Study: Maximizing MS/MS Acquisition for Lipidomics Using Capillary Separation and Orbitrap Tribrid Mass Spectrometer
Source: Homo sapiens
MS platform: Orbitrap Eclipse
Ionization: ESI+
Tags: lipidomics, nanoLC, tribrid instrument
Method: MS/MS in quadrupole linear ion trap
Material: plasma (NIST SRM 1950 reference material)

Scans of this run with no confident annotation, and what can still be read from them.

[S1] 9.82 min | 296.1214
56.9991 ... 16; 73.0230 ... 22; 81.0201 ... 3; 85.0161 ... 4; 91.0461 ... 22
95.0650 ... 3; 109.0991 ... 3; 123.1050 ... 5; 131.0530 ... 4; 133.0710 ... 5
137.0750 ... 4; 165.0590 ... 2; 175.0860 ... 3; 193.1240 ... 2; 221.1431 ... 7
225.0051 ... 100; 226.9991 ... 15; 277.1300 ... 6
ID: The ion is C17H18N3S+. A better scan would help confirm this. Much of the strong signal is not assigned to this ion.

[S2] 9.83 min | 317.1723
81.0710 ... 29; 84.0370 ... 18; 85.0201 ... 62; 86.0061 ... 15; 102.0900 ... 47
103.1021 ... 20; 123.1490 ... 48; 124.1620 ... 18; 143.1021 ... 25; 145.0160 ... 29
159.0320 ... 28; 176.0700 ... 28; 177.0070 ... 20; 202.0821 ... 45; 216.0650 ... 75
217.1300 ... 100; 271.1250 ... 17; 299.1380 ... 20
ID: Tentative composition C17H26NaO4+. This ion alone may not settle the call. Much of the strong signal is not assigned to this ion.

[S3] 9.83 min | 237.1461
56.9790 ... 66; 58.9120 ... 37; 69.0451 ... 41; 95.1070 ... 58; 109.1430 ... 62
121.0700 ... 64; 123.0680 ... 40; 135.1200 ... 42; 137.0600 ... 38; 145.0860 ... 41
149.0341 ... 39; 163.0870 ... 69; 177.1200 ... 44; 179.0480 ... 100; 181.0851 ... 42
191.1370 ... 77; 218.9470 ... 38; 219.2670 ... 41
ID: Unassigned.

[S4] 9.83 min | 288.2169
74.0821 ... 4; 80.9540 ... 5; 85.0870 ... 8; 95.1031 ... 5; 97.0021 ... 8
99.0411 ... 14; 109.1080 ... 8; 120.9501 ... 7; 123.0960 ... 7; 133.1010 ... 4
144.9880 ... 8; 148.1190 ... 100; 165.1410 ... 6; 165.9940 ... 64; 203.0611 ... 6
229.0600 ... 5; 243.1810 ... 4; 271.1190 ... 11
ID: Tentative composition C15H30NO4+. Much of the strong signal is not assigned to this ion.

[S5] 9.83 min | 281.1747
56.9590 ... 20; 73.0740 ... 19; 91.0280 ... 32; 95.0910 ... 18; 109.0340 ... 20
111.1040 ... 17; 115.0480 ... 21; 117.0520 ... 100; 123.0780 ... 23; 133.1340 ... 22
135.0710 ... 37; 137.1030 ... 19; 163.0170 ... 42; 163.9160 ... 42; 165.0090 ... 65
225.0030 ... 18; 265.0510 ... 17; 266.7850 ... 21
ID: Tentative composition C16H25O4+. The call may need more than this one scan.

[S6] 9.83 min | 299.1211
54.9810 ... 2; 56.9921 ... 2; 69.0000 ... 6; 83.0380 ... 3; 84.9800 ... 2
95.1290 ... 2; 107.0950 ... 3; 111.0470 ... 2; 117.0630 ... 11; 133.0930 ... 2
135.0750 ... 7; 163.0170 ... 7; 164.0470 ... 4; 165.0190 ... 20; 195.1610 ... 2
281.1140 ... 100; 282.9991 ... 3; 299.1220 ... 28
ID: The ion is C17H19N2OS+. A better scan would help confirm this.

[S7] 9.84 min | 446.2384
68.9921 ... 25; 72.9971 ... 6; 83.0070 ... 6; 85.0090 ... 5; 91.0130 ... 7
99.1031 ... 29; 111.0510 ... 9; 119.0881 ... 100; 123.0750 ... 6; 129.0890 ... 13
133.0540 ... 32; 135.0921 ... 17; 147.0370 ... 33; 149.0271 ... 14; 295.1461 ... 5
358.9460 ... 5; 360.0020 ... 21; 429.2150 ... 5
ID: Tentative composition C21H36NO9+. A better scan would help confirm this. Much of the strong signal is not assigned to this ion.

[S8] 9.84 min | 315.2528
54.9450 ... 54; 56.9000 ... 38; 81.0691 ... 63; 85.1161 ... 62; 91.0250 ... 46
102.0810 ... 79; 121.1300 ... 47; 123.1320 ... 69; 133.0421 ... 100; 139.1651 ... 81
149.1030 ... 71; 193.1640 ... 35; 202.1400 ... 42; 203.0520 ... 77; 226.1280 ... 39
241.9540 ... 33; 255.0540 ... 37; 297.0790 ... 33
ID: Tentative composition C18H35O4+. Much of the strong signal is not assigned to this ion.

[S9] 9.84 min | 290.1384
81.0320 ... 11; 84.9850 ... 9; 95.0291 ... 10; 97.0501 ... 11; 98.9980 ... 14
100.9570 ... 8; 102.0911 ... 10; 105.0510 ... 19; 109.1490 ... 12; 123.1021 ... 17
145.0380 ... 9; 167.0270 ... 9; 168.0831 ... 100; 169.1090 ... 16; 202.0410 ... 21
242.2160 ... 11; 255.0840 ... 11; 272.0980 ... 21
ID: Tentative composition C16H20NO4+. A better scan would help confirm this. Much of the strong signal is not assigned to this ion.

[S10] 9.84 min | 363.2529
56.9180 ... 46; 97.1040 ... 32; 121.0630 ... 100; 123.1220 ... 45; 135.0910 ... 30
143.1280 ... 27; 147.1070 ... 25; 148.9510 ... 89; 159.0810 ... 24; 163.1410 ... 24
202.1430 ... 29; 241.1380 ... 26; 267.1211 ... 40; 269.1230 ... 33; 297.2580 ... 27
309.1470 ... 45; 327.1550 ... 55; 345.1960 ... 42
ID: No annotation.

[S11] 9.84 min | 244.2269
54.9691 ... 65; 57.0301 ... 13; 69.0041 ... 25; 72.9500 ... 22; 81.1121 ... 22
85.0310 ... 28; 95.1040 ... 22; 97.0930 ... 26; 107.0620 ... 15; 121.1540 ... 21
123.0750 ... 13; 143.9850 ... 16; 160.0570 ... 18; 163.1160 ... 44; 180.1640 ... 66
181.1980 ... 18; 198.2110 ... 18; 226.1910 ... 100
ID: Tentative composition C14H30NO2+. Much of the strong signal is not assigned to this ion.

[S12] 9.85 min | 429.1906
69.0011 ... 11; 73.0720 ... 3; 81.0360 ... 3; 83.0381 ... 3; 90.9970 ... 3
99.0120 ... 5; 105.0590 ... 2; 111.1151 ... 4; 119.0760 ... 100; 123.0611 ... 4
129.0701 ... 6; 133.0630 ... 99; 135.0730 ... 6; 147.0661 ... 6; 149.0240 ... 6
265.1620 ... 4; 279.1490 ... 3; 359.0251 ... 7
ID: Tentative composition C24H29O7+. This ion alone may not settle the call. Much of the strong signal is not assigned to this ion.

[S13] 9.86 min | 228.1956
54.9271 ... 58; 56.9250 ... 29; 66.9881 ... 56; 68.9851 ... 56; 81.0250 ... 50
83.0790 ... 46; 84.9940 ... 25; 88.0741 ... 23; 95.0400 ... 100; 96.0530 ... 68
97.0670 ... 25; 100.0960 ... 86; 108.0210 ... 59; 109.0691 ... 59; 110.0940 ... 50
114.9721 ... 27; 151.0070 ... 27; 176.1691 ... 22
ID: Tentative composition C13H26NO2+. Much of the strong signal is not assigned to this ion.

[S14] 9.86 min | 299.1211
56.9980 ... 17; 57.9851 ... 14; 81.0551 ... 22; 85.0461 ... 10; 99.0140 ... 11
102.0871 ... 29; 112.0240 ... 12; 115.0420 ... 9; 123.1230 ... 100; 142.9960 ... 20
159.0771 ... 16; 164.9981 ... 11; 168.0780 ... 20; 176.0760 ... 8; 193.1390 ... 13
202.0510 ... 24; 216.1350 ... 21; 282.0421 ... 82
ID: The ion is C17H19N2OS+. A better scan would help confirm this. Much of the strong signal is not assigned to this ion.

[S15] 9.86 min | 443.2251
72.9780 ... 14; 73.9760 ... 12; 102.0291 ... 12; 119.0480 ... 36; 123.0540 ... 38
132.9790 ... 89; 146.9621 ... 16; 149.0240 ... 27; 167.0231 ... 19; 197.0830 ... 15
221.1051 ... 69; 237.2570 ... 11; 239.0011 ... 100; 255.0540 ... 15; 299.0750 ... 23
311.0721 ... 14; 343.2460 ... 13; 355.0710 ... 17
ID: Likely siloxane background ion. A better scan would help confirm this.

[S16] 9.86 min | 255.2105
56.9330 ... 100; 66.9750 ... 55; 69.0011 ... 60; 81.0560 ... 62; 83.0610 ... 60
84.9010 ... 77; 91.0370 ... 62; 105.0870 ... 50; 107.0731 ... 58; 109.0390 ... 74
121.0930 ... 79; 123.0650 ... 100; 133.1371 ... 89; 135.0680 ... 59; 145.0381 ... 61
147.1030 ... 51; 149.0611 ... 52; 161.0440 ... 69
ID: Unknown.

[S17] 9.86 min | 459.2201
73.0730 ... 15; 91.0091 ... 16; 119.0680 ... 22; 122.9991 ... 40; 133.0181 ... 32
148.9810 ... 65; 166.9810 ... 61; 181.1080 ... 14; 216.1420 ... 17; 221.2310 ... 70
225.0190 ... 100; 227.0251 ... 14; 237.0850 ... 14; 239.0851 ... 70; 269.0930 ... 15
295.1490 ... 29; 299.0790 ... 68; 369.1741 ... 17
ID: Likely siloxane background ion. A better scan would help confirm this.

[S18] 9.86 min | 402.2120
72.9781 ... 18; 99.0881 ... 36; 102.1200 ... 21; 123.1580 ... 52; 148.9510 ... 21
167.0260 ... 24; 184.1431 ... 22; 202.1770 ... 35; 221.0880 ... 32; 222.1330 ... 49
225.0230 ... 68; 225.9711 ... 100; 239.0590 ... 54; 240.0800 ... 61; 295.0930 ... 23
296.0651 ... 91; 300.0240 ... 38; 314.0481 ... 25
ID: Likely siloxane background ion. A better scan would help confirm this.

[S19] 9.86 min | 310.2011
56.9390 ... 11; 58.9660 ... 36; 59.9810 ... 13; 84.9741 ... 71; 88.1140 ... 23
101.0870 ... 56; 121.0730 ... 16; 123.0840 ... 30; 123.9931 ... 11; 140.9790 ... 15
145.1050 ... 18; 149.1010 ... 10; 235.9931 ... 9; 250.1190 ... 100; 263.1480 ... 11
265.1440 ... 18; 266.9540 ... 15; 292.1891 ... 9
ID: The ion is C17H28NO4+. Much of the strong signal is not assigned to this ion.

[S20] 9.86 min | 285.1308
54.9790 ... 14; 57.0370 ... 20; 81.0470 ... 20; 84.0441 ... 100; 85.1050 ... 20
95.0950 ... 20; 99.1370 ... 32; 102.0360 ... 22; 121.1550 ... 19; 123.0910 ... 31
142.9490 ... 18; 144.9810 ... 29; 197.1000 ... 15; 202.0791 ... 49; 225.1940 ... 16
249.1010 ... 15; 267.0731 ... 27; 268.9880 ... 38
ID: No annotation.

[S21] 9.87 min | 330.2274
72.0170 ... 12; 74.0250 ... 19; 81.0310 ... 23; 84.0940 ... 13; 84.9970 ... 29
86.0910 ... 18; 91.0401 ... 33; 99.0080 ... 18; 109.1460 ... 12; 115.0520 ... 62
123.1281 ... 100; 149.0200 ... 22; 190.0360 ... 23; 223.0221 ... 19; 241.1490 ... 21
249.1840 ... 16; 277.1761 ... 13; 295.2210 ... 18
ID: Tentative composition C17H32NO5+. Much of the strong signal is not assigned to this ion.

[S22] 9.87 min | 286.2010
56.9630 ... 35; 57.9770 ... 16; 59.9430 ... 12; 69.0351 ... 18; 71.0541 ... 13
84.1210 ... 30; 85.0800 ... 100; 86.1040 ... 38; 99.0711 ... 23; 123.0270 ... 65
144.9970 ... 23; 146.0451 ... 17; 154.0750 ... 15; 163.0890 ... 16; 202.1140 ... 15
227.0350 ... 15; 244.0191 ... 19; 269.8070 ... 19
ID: The ion is C15H28NO4+. A better scan would help confirm this. Much of the strong signal is not assigned to this ion.

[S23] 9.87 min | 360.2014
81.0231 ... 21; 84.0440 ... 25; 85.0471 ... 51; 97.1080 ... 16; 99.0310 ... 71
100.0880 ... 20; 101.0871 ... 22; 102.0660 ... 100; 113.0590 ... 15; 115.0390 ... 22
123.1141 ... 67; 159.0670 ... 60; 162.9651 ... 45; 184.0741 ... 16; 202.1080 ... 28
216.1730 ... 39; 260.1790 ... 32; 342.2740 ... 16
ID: No confident match or formula.

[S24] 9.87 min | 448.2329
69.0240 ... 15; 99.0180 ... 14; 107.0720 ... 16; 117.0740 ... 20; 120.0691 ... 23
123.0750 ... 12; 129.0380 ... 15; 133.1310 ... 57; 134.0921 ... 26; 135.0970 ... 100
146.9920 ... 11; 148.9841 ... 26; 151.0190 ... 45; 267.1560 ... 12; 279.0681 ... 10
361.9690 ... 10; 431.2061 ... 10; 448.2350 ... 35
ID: Tentative composition C24H34NO7+. A better scan would help confirm this. Much of the strong signal is not assigned to this ion.

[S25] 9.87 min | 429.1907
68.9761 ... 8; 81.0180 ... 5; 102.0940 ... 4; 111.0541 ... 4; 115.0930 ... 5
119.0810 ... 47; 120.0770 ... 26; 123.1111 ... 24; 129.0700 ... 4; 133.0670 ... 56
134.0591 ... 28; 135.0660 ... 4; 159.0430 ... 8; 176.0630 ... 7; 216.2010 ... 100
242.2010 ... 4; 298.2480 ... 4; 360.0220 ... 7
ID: Tentative composition C24H29O7+. Much of the strong signal is not assigned to this ion.
